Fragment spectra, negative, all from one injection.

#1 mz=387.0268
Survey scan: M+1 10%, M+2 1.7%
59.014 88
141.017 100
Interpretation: Probably not a sample metabolite as such: salt cluster ion, C10H15O10Na4-. Eluted at 9.1 min. CE 77.

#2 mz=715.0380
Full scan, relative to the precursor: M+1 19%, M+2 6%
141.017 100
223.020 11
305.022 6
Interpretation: Probably not a sample metabolite as such: salt cluster ion, C18H27O18Na8-. Eluted at 9.1 min. CE 77.

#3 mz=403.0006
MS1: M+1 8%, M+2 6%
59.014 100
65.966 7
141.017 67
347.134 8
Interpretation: Probably not a sample metabolite as such: salt cluster ion, C10H15O10Na3K-. Eluted at 9.1 min. CE 77.

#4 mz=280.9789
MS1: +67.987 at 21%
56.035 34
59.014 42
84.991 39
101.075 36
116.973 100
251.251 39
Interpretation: Probably not a sample metabolite as such: salt cluster ion, C6H9O6ClNa3-. A better scan would help confirm this. Eluted at 9.0 min. CE 77.

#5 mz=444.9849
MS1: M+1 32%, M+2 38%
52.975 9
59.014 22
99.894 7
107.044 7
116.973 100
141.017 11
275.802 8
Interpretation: Likely inorganic or metal-containing ion. A better scan would help confirm this. Eluted at 9.0 min. CE 77.

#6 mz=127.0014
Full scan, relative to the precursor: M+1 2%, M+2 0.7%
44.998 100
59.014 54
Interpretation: Probably not a sample metabolite as such: salt cluster ion, C3H4O4Na-. Eluted at 9.1 min. CE 77.

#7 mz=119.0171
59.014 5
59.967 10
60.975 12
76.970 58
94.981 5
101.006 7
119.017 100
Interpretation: Ion formula probably C4H7O2S-. Likely class: Sulfonyls. Eluted at 9.1 min. CE 77.
Peak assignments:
  119.017 = precursor
  101.006 = C4H5OS- (loss of H2O)
  76.970 = CHO2S- (loss of C3H6)
  60.975 = CHOS- (loss of C3H6O)
  59.014 = C2H3O2- (loss of C2H4S)

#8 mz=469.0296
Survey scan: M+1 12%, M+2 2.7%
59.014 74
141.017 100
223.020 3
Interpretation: Probably not a sample metabolite as such: salt cluster ion, C12H18O12Na5-. Eluted at 9.0 min. CE 77.

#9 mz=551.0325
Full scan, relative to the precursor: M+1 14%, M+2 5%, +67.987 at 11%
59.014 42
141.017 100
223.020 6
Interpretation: Probably not a sample metabolite as such: salt cluster ion, C14H21O14Na6-. Eluted at 9.1 min. CE 77.

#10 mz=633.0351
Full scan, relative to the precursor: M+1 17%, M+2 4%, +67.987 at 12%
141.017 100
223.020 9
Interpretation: Probably not a sample metabolite as such: salt cluster ion, C16H24O16Na7-. Eluted at 9.1 min. CE 77.

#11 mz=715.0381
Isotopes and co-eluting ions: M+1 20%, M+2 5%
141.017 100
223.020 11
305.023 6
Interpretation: Probably not a sample metabolite as such: salt cluster ion, C18H27O18Na8-. Eluted at 9.0 min. CE 77.

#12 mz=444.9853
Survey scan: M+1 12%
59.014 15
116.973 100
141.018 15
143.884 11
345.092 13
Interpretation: Likely inorganic or metal-containing ion. A better scan would help confirm this. Eluted at 9.1 min. CE 77.

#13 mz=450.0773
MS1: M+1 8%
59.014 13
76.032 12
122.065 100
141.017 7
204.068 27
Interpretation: Candidate ion formulas, none certain: C25H15F3NO2S- (score 0.17, explains 94%). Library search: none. Eluted at 9.1 min. CE 77.

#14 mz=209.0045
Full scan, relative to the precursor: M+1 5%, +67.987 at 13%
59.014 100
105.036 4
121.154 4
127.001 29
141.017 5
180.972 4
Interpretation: Probably not a sample metabolite as such: salt cluster ion, C5H7O6Na2-. Eluted at 9.1 min. CE 77.

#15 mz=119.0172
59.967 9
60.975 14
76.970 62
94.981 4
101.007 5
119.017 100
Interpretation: Ion formula probably C4H7O2S-. Likely class: Sulfonyls. The spectrum may be mixed. Eluted at 9.0 min. CE 77.
Peak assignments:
  119.017 = precursor
  101.007 = C4H5OS- (loss of H2O)
  76.970 = CHO2S- (loss of C3H6)
  60.975 = CHOS- (loss of C3H6O)

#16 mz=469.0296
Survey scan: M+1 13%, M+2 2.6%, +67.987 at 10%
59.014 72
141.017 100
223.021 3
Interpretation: Probably not a sample metabolite as such: salt cluster ion, C12H18O12Na5-. Eluted at 9.1 min. CE 77.

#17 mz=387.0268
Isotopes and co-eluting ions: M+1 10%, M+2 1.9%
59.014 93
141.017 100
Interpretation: Probably not a sample metabolite as such: salt cluster ion, C10H15O10Na4-. Eluted at 9.0 min. CE 77.

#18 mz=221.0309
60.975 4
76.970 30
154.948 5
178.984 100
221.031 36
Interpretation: Likely inorganic or metal-containing ion. Eluted at 9.1 min. CE 77.

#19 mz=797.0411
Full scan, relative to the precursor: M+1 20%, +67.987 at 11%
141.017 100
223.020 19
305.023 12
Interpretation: Probably not a sample metabolite as such: salt cluster ion, C20H30O20Na9-. Eluted at 9.1 min. CE 77.

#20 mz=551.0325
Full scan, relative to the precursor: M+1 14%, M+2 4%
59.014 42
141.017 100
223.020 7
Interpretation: Probably not a sample metabolite as such: salt cluster ion, C14H21O14Na6-. Eluted at 9.0 min. CE 77.

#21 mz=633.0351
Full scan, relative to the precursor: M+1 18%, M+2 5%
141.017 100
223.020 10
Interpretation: Probably not a sample metabolite as such: salt cluster ion, C16H24O16Na7-. Eluted at 9.0 min. CE 77.

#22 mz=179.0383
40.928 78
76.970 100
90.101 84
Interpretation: Ion formula probably C6H11O4S-. Eluted at 9.0 min. CE 77.

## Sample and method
Source: Escherichia coli
Instrument: Thermo Orbitrap Exploris 240
Sample metadata: strain: clinical isolate; time: 0 h; material: bacterial cell pellet; dose: 4x MIC
Study: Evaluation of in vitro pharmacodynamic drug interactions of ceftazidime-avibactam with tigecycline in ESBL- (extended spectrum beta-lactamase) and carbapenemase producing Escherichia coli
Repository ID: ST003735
